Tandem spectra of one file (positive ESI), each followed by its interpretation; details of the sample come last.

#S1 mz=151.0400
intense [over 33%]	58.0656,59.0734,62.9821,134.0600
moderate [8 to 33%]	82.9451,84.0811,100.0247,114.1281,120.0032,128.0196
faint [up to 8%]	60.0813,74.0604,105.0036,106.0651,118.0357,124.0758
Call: By mass alone: 84.0811 C5H10N+. No confident formula. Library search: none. Eluted at 15 s.

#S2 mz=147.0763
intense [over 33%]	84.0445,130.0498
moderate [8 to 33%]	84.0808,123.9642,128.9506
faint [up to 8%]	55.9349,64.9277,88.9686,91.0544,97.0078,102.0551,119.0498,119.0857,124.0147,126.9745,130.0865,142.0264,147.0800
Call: [M+H]+ of C5H10N2O3; best candidate, uncertain: Glutamine, NC(=O)CCC(N)C(=O)O. The call may need more than this one scan. Eluted at 151 s.
Peak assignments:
  m/z 130.0498 C5H8NO3+
  m/z 102.0551 C4H8NO2+
  m/z 84.0445 C4H6NO+
Candidates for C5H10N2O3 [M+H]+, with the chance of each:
  Glutamine, NC(=O)CCC(N)C(=O)O: 0.55
  none of these: 0.45

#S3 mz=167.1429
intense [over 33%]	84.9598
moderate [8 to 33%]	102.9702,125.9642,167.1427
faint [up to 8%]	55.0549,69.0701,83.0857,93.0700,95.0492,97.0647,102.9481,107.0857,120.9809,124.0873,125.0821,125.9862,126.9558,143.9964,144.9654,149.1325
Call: Tentative composition C11H19O+. Some main peaks are unassigned, so the spectrum may be mixed. Eluted at 417 s.

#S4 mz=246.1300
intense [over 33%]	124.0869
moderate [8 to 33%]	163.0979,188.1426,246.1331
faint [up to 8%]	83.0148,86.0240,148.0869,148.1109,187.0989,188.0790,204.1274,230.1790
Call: No confident formula. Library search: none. Eluted at 707 s.

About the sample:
Sample origin: Rattus norvegicus
Acquired on: Q Exactive
This injection: setting: site NY; method: C18 reverse phase, positive mode, Q Exactive; extract: 50% MeOH; material: cecum
Title: CMI - SEED - Cecum Metabolomics
Accession: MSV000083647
